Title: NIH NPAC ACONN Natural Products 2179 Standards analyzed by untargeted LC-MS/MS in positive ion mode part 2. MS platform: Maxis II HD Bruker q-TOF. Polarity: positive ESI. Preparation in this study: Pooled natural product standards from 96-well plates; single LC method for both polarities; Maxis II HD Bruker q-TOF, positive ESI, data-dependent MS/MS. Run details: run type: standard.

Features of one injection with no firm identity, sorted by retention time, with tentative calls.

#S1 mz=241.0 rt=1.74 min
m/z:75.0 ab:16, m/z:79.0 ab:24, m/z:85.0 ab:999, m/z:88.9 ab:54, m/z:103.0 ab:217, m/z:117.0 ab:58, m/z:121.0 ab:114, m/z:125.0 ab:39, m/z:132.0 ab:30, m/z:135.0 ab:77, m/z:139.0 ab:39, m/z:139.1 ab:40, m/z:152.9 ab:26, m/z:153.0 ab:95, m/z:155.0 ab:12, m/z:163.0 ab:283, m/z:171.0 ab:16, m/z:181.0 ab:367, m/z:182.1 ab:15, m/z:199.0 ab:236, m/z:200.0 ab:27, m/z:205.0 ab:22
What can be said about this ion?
Reads as inorganic or metal-containing ion.

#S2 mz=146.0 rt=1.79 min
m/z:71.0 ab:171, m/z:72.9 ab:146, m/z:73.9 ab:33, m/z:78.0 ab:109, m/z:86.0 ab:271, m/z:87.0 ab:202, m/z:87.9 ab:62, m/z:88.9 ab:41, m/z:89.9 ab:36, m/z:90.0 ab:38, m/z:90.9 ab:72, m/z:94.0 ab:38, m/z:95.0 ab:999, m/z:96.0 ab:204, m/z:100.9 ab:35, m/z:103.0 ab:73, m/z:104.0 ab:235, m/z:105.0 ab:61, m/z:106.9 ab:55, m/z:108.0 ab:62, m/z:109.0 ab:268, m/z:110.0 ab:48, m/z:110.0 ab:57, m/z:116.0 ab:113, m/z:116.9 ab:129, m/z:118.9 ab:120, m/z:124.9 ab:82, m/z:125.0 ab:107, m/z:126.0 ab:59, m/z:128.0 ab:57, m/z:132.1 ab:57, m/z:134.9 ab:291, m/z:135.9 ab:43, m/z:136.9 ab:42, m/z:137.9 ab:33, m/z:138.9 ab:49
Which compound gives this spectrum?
Reads as inorganic or metal-containing ion. This scan alone may not settle the call.

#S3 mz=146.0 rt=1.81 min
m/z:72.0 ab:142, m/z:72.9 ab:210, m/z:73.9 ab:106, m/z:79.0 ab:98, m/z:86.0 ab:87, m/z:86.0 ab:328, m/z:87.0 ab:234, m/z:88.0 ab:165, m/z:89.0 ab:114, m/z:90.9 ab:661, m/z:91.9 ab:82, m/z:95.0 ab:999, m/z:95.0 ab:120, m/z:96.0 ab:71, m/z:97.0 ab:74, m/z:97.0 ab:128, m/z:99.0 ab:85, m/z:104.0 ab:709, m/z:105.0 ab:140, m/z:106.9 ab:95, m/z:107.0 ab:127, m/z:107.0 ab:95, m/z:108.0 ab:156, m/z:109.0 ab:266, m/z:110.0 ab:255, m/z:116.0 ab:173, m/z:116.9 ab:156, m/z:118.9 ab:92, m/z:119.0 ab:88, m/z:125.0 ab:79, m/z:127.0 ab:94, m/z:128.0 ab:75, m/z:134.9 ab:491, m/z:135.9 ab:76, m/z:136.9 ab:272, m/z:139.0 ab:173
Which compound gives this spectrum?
Reads as inorganic or metal-containing ion. This scan alone may not settle the call.

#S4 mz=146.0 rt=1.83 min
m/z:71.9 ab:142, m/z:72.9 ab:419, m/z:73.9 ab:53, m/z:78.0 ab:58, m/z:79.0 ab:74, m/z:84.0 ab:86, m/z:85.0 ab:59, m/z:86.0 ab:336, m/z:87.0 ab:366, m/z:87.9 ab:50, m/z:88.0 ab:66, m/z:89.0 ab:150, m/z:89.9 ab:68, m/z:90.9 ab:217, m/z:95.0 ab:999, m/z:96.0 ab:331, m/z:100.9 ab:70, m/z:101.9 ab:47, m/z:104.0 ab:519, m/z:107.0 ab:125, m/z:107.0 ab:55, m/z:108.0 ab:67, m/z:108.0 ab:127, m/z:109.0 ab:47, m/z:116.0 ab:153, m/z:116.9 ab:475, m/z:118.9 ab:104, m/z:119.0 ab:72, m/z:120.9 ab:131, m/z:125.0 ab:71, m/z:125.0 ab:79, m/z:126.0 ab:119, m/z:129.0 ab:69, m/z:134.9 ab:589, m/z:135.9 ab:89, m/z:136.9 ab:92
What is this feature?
Reads as inorganic or metal-containing ion.

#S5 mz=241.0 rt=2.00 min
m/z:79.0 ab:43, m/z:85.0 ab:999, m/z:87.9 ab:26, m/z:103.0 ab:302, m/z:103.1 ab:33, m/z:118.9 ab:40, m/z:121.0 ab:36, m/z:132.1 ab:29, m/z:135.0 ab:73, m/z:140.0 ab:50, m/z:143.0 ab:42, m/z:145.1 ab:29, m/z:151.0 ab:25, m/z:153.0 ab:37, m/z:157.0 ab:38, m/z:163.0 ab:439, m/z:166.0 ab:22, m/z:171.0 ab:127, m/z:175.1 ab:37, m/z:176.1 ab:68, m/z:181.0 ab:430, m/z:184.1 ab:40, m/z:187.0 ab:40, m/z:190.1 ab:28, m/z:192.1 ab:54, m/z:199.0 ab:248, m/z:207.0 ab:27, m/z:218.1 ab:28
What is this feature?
Reads as inorganic or metal-containing ion.

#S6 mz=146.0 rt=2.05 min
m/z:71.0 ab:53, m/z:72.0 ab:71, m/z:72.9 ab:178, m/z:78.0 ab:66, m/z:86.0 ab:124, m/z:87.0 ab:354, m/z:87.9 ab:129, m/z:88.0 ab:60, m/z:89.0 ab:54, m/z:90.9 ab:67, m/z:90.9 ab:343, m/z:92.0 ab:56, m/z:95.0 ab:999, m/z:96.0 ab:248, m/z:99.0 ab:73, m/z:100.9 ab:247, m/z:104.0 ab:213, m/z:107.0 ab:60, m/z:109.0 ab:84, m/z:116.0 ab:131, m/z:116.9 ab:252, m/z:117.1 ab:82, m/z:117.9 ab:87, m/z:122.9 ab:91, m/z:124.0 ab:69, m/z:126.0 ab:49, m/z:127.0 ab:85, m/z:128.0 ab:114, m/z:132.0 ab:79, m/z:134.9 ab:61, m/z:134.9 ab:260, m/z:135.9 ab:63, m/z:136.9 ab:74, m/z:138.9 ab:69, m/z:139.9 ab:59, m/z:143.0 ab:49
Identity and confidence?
Reads as inorganic or metal-containing ion. This scan alone may not settle the call.

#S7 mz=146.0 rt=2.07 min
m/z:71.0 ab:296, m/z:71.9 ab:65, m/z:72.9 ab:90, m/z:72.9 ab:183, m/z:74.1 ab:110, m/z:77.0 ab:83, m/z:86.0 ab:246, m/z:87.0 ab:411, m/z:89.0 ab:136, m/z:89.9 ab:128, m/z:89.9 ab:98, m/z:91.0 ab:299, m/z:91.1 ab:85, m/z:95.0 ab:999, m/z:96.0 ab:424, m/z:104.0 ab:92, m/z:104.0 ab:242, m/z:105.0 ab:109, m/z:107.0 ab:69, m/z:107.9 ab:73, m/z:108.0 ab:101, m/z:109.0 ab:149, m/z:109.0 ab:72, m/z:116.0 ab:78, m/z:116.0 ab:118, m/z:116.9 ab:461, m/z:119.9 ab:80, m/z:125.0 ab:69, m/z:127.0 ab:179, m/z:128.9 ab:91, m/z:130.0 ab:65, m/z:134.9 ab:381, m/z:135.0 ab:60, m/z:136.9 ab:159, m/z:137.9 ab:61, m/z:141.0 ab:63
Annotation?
Reads as inorganic or metal-containing ion. This scan alone may not settle the call.

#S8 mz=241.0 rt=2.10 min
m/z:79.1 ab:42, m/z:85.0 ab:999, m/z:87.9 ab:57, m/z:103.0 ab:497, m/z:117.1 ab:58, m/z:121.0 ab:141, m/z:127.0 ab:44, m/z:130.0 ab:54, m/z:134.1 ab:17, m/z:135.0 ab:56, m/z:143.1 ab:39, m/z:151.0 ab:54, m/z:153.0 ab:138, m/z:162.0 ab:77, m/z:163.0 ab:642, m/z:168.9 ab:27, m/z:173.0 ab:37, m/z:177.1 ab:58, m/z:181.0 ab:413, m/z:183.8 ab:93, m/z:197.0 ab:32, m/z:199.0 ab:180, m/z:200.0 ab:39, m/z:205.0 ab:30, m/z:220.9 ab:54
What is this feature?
Reads as inorganic or metal-containing ion.

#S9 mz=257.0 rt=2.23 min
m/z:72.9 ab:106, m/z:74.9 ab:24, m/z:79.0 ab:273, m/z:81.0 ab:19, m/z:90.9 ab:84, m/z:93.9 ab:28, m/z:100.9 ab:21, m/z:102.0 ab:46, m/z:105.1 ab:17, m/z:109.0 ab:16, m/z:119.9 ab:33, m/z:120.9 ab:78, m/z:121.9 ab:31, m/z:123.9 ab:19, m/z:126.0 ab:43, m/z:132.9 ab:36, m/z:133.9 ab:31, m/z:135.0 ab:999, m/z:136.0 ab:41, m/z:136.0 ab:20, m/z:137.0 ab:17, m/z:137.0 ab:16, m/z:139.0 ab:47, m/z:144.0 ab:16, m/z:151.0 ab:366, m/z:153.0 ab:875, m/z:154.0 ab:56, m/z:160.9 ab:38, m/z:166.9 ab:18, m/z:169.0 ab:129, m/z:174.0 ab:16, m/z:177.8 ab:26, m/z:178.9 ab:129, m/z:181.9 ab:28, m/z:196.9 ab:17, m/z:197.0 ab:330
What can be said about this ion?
Reads as inorganic or metal-containing ion.

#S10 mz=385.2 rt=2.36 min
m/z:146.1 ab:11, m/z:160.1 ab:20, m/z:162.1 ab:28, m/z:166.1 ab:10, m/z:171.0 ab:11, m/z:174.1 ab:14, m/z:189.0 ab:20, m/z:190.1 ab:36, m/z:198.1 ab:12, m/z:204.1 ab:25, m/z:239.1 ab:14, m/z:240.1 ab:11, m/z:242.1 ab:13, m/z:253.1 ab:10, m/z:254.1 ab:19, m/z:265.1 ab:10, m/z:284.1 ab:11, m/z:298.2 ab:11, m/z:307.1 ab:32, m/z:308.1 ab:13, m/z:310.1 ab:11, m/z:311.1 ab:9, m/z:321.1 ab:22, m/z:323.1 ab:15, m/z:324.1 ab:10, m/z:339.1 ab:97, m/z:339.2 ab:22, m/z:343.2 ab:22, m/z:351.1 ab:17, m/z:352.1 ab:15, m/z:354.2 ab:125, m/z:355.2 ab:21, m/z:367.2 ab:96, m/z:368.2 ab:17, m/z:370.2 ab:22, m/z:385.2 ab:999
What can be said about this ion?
Tentative composition C21H25N2O5+.

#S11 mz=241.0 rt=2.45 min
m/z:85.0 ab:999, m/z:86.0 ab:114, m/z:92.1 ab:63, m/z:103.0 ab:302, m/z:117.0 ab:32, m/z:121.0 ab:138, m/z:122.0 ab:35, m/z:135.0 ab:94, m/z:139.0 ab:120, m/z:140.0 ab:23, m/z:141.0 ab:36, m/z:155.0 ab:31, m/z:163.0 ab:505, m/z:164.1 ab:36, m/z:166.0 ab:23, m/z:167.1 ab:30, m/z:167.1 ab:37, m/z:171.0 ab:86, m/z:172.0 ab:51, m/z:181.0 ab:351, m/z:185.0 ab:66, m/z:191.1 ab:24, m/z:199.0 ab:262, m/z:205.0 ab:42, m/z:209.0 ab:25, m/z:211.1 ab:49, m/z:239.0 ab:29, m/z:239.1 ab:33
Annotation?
Reads as inorganic or metal-containing ion.

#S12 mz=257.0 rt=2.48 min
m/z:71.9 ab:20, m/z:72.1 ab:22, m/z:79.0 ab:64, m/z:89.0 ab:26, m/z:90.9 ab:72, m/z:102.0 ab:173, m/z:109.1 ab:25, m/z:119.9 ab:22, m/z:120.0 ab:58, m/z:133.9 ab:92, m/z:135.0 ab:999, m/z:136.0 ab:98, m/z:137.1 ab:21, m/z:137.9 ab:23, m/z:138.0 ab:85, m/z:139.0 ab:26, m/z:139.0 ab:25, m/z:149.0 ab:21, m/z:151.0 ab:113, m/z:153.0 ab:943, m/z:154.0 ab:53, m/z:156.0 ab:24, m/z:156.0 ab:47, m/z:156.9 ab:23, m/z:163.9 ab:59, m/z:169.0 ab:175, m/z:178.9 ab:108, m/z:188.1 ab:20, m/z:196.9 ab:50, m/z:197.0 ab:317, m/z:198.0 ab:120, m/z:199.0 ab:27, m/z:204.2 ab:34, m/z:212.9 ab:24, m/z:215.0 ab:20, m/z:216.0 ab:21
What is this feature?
Reads as inorganic or metal-containing ion.

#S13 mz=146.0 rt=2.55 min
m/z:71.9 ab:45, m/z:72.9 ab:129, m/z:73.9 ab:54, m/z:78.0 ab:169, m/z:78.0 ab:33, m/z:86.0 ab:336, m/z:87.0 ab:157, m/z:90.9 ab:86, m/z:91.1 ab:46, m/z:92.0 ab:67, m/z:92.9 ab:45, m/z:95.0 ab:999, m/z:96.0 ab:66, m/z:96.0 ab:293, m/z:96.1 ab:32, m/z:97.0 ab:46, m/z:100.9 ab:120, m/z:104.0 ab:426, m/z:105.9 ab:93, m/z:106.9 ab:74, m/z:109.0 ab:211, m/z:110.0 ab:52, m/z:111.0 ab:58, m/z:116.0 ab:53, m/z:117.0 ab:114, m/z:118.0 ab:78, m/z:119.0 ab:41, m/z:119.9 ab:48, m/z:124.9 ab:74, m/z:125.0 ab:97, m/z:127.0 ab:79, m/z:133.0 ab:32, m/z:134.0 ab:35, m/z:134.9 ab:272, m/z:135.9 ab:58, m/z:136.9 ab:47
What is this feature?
Reads as inorganic or metal-containing ion. This scan alone may not settle the call.

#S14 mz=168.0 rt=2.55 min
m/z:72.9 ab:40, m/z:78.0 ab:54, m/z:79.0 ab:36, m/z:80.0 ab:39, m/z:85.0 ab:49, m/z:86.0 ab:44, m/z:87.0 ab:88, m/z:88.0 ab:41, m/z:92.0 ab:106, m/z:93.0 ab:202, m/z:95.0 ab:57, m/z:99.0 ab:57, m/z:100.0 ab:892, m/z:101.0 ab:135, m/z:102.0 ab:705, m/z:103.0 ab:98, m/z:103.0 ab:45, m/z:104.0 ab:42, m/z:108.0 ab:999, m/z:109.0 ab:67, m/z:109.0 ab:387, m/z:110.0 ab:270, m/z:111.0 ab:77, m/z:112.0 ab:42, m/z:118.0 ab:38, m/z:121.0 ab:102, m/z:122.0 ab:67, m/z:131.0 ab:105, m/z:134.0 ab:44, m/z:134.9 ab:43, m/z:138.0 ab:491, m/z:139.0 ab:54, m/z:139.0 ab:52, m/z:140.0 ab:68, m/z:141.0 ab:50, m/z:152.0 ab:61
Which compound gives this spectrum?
Reads as magnesium adduct ion (MgC5H8N2OS+).

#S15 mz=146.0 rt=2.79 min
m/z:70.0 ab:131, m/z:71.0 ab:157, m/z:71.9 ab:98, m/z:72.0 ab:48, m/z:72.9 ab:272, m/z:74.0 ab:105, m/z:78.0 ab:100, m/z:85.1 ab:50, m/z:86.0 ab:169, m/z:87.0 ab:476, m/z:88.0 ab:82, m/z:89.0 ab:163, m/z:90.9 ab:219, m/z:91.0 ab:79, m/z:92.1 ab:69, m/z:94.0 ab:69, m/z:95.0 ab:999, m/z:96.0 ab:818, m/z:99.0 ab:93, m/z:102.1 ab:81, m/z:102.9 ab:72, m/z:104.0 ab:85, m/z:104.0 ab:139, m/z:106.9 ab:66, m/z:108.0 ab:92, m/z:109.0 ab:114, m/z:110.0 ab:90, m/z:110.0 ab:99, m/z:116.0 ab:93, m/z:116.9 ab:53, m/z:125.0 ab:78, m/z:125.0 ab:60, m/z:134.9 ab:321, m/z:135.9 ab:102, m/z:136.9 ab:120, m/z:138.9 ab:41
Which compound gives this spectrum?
Reads as inorganic or metal-containing ion. This scan alone may not settle the call.

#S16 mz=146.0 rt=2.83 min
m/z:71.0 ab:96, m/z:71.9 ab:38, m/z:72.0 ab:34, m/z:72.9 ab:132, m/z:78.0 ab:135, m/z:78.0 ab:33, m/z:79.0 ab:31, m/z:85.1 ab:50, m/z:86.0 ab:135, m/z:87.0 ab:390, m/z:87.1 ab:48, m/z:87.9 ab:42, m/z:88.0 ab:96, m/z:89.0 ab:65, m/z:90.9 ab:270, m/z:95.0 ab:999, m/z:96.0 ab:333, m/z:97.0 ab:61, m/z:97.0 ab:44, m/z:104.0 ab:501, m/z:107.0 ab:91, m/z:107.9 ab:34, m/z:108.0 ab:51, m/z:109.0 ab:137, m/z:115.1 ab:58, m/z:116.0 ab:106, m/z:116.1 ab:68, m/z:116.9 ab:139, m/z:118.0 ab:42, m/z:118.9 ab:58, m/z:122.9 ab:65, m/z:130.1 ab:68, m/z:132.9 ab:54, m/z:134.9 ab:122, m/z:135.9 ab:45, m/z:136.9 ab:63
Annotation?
Reads as inorganic or metal-containing ion. This scan alone may not settle the call.
